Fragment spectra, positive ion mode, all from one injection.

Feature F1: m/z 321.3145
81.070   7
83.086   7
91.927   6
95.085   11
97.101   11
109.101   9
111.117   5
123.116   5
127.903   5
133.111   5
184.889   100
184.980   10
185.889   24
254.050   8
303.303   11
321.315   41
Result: The ion is C22H41O+. This ion alone may not settle the call. Much of the strong signal is not assigned to this ion. tR 753 s.

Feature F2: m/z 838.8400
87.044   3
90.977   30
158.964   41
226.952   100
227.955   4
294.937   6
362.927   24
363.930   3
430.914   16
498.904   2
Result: Reads as salt cluster ion (C12H8O20F6Na11+). A better scan would help confirm this. (p = 0.77). tR 754 s.

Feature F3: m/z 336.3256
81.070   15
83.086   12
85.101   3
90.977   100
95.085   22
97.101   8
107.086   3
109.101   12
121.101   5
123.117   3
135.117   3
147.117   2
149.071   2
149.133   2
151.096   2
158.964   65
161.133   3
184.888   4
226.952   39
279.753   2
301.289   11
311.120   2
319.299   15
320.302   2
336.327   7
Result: Assigned ions: 319.299 C22H39O+, 301.289 C22H37+, 109.101 C8H13+, 95.085 C7H11+, 83.086 C6H11+, 81.070 C6H9+. The ion is C22H42NO+. Much of the strong signal is not assigned to this ion. tR 740 s.

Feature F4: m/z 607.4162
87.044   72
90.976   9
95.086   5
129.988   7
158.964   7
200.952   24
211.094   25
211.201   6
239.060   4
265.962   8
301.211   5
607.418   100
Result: Tentative composition C33H60NaO8+. tR 738 s.

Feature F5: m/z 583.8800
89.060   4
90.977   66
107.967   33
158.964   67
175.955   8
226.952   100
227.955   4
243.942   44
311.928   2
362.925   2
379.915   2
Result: Reads as inorganic or metal-containing ion. (p = 0.80). tR 744 s.

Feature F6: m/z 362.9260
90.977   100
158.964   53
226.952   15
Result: Reads as salt cluster ion (C5H5O10Na6+). (p = 0.94). tR 749 s.

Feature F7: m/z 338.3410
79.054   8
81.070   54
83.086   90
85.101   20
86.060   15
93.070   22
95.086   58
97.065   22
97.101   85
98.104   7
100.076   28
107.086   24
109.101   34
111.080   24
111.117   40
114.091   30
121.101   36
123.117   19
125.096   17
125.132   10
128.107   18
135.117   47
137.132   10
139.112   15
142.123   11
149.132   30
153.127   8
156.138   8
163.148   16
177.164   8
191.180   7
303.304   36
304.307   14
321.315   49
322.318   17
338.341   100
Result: Assigned ions: 97.101 C7H13+, 95.086 C7H11+, 83.086 C6H11+. Likely formula C22H43NO ([M+H]+, ion C22H44NO+). (p = 0.97). tR 749 s.

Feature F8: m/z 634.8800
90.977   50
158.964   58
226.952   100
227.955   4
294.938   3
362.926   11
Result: Reads as inorganic or metal-containing ion. (p = 0.80). tR 752 s.

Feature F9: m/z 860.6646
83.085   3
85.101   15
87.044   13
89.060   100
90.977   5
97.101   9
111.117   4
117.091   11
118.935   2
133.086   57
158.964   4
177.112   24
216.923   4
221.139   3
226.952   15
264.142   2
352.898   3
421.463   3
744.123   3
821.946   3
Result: Fragment formulas: 177.112 C8H17O4+, 133.086 C6H13O3+, 89.060 C4H9O2+. [M+NH4]+ of C44H90O14; a weak lead is CCCCCCCCCCCCCCCCCCOCCOCCOCCOCCOCCOCCOCCOCCOCCOCCOCCOCCOCCO or something close to it. (p = 0.59). tR 749 s.
Candidates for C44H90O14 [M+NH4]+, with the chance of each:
- CCCCCCCCCCCCCCCCCCOCCOCCOCCOCCOCCOCCOCCOCCOCCOCCOCCOCCOCCO, p=59%
- other, p=41%

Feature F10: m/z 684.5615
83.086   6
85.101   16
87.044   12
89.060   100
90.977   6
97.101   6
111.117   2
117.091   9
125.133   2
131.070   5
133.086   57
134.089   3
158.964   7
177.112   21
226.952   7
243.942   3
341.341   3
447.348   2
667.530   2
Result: Fragment formulas: 131.070 C6H11O3+, 117.091 C6H13O2+, 97.101 C7H13+, 87.044 C4H7O2+, 85.101 C6H13+, 83.086 C6H11+. Likely CCCCCCCCCCCCCCCCCCOCCOCCOCCOCCOCCOCCOCCOCCOCCO or a close isomer (C36H74O10, [M+NH4]+). Class: Organooxygen compounds. (p = 0.72). tR 754 s.
Candidates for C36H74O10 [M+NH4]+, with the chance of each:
- CCCCCCCCCCCCCCCCCCOCCOCCOCCOCCOCCOCCOCCOCCOCCO, p=72%
- other, p=28%

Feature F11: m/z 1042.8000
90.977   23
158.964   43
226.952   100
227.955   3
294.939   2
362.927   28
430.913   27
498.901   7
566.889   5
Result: Reads as salt cluster ion (C15H11O26F6Na14+). (p = 0.90). tR 751 s.

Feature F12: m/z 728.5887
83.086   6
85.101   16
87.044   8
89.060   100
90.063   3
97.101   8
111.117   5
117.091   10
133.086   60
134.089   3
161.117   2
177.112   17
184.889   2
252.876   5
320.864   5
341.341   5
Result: Peaks explained: 117.091 C6H13O2+, 97.101 C7H13+, 87.044 C4H7O2+, 85.101 C6H13+. [M+NH4]+ of C38H78O11; a weak lead is CCCCCCCCCCCCCCCCCCOCCOCCOCCOCCOCCOCCOCCOCCOCCOCCO or something close to it. (p = 0.52). tR 752 s.
Candidates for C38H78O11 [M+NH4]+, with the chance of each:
- CCCCCCCCCCCCCCCCCCOCCOCCOCCOCCOCCOCCOCCOCCOCCOCCO, p=52%
- other, p=48%

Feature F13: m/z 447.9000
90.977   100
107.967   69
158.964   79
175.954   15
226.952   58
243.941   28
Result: Reads as inorganic or metal-containing ion. (p = 0.80). tR 747 s.

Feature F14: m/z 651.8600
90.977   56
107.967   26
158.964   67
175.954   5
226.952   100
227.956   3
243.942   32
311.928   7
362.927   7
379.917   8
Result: Reads as inorganic or metal-containing ion. (p = 0.80). tR 738 s.

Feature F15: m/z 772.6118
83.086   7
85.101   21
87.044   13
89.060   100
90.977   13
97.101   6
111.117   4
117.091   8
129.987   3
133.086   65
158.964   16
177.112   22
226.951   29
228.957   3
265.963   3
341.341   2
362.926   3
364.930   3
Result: Fragment formulas: 177.112 C8H17O4+, 133.086 C6H13O3+, 89.060 C4H9O2+, 85.101 C6H13+. Likely CCCCCCCCCCCCCCCCCCOCCOCCOCCOCCOCCOCCOCCOCCOCCOCCOCCO or a close isomer (C40H82O12, [M+NH4]+). (p = 0.72). tR 751 s.
Candidates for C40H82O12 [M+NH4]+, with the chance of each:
- CCCCCCCCCCCCCCCCCCOCCOCCOCCOCCOCCOCCOCCOCCOCCOCCOCCO, p=72%
- other, p=28%

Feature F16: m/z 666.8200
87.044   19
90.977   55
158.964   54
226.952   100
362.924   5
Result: Reads as inorganic or metal-containing ion. (p = 0.80). tR 737 s.

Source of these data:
Source given for the study: environmental samples
MS platform: Q Exactive
Preparation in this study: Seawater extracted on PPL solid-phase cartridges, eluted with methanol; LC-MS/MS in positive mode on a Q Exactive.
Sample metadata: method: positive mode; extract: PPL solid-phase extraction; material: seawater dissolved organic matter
Data set: Marine DOM Hawaii K-Bay Survey
MassIVE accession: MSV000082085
